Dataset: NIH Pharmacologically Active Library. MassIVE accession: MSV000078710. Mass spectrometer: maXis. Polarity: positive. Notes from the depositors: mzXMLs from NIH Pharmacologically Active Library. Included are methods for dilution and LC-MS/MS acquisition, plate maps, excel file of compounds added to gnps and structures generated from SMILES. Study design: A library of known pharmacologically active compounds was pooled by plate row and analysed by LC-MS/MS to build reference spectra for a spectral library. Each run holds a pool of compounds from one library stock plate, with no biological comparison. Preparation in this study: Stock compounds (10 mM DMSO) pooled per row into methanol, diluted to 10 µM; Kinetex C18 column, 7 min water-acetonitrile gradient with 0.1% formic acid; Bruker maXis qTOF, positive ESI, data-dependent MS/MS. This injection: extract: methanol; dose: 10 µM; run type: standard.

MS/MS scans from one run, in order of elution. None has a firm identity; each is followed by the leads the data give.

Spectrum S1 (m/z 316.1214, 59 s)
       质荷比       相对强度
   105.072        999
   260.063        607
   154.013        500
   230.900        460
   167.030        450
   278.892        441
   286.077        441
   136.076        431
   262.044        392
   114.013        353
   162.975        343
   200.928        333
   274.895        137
Tentative composition C17H19ClN3O+. Much of the strong signal is not assigned to this ion.

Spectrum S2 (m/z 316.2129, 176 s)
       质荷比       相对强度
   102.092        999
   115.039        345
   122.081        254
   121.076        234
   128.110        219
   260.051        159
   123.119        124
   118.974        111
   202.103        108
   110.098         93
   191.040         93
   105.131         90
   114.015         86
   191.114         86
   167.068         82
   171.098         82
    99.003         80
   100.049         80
Tentative composition C16H30NO5+. A better scan would help confirm this.
Structure candidates, most likely first: COC(=O)CCC(=O)OCCN1C(C)(C)CC(O)CC1(C)C as [M+H]+ (10%) | CCC=CC[N+](C)(CCOC)CCOC(=O)CCC(=O)OC as [M]+ (5%) | COC(=O)CCC(=O)OCCN1C(C)(C)CCC(O)C1(C)C as [M+H]+ (3%) | something else (82%)

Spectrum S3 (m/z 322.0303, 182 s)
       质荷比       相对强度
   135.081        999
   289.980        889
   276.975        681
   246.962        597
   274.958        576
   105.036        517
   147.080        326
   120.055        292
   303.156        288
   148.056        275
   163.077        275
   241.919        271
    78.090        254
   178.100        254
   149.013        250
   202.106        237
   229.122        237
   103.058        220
Tentative composition C12H13BrN5O+. A better scan would help confirm this.

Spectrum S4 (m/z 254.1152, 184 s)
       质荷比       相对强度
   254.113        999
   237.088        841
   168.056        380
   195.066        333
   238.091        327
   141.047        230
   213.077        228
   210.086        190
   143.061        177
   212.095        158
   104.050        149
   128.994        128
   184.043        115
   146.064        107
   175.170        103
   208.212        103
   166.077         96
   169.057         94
[M+H]+ of C12H11N7; best candidate, uncertain: Triamterene, Nc1nc(N)c2nc(-c3ccccc3)c(N)nc2n1. Likely class: Pteridines and derivatives.
Structure candidates for C12H11N7 [M+H]+, most likely first: Triamterene, Nc1nc(N)c2nc(-c3ccccc3)c(N)nc2n1 (58%) | ampyrimine, Nc1nc(N)c2c(-c3ccccc3)nc(N)nc2n1 (5%) | 7-phenylpteridine-2,4,6-triamine, Nc1nc(N)c2nc(N)c(-c3ccccc3)nc2n1 (3%) | something else (34%)

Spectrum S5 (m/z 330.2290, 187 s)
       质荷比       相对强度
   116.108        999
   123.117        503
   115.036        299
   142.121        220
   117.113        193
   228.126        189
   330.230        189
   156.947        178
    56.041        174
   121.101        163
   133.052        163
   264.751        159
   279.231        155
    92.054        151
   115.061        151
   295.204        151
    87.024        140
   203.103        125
Likely formula C17H31NO5 ([M+H]+, ion C17H32NO5+). A better scan would help confirm this.

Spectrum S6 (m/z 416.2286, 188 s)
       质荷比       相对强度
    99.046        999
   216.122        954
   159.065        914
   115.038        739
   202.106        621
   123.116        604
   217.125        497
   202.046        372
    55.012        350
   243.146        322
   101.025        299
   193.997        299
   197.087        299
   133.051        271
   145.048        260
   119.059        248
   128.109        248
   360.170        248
Likely formula C20H33NO8 ([M+H]+, ion C20H34NO8+). A better scan would help confirm this.
Structure candidates for C20H33NO8 [M+H]+, most likely first: COC(=O)CCC(=O)OCCN1C(C)(C)CC(OC(=O)CCC(=O)O)CC1(C)C (in silico) (14%) | something else (86%)

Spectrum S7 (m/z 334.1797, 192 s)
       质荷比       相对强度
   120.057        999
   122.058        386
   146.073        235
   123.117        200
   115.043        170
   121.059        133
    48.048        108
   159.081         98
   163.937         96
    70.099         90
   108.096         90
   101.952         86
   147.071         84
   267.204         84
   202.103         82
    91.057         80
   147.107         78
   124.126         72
Likely formula C20H25NO2 ([M+Na]+, ion C20H25NNaO2+). Another ion of the same compound would help confirm this.

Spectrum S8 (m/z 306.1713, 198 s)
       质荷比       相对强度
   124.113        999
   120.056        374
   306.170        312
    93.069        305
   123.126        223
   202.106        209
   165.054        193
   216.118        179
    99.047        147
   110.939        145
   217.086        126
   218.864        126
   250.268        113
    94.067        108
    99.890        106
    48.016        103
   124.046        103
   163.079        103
Likely formula C17H23NO4 ([M+H]+, ion C17H24NO4+).
Structure candidates for C17H23NO4 [M+H]+, most likely first: COc1cc(OC)cc(C(=O)OC2CC3CCC(C2)N3C)c1 (14%) | Convolvamine, COc1ccc(C(=O)OC2CC3CCC(C2)N3C)cc1OC (13%) | something else (73%)

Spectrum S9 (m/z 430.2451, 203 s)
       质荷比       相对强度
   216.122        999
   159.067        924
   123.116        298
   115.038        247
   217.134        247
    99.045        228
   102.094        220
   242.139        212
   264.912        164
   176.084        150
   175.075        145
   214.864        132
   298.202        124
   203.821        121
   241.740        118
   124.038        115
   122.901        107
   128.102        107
Likely COC(=O)CCC(=O)OCCN1C(C)(C)CC(OC(=O)CCC(=O)OC)CC1(C)C (C21H35NO8, [M+H]+). A better scan would help confirm this.
Structure candidates for C21H35NO8 [M+H]+, most likely first: COC(=O)CCC(=O)OCCN1C(C)(C)CC(OC(=O)CCC(=O)OC)CC1(C)C (72%) | something else (28%)

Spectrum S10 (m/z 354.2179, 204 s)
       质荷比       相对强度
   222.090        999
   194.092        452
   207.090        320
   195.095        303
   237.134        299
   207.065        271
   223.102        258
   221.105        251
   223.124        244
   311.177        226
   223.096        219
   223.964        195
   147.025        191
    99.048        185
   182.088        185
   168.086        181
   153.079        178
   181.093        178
[M+H]+ of C21H27N3O2; best candidate, uncertain: methysergide, CCC(CO)NC(=O)C1C=C2c3cccc4c3c(cn4C)CC2N(C)C1. Likely class: Ergoline and derivatives.
Structure candidates for C21H27N3O2 [M+H]+, most likely first: methysergide, CCC(CO)NC(=O)C1C=C2c3cccc4c3c(cn4C)CC2N(C)C1 (58%) | CCC(CO)NC(=O)C1C=C2c3cccc4[nH]c(C)c(c34)CC2N(C)C1 (12%) | CN1CC(C(=O)NCCCCO)C=C2c3cccc4c3c(cn4C)CC21 (3%) | something else (27%)

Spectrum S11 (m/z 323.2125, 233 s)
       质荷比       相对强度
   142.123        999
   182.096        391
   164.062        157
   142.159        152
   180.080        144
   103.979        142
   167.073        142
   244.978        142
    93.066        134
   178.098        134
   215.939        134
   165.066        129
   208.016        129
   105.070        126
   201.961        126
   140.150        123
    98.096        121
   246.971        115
[M+H]+ of C21H26N2O; best candidate, uncertain: CN1C2CCC1CC(OC(c1ccccc1)c1ccccc1N)C2.
Structure candidates for C21H26N2O [M+H]+, most likely first: CN1C2CCC1CC(OC(c1ccccc1)c1ccccc1N)C2 (68%) | something else (32%)

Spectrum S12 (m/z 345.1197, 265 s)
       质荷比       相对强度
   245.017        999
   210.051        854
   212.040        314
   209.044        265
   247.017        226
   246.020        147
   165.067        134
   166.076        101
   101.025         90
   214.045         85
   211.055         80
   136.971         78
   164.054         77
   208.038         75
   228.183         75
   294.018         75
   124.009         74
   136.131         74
[M+H]+ of C19H21ClN2S; best candidate, uncertain: Clorotepine, CN1CCN(C2Cc3ccccc3Sc3ccc(Cl)cc32)CC1. Likely class: Benzothiazepines.
Structure candidates for C19H21ClN2S [M+H]+, most likely first: Clorotepine, CN1CCN(C2Cc3ccccc3Sc3ccc(Cl)cc32)CC1 (58%) | CN1CCN(C2Cc3cc(Cl)ccc3Sc3ccccc32)CC1 (3%) | CN1CCN(C2Cc3ccccc3Sc3cccc(Cl)c32)CC1 (3%) | something else (36%)

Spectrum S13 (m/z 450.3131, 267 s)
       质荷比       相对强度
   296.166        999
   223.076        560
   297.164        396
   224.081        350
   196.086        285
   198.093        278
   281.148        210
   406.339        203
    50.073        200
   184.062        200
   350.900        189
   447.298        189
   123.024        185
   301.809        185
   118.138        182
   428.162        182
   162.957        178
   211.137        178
[M+H]+ of C28H39N3O2; best candidate, uncertain: Snc 80, C=CCN1CC(C)N(C(c2ccc(C(=O)N(CC)CC)cc2)c2cccc(OC)c2)CC1C. Much of the strong signal is not assigned to this ion.

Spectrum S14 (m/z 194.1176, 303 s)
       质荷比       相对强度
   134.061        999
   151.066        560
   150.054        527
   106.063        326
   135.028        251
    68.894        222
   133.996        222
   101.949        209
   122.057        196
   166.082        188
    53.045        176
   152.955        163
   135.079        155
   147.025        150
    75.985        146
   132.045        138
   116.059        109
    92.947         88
[M+H]+ of C11H15NO2; best candidate, uncertain: Ethyl 4-(dimethylamino)benzoate, CCOC(=O)c1ccc(N(C)C)cc1. Much of the strong signal is not assigned to this ion.

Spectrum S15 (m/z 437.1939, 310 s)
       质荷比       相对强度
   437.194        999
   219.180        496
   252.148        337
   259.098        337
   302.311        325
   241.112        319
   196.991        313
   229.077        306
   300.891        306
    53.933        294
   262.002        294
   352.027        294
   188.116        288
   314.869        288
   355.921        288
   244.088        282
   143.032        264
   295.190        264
The ion is C24H30NaO6+. Another ion of the same compound would help confirm this. Much of the strong signal is not assigned to this ion.
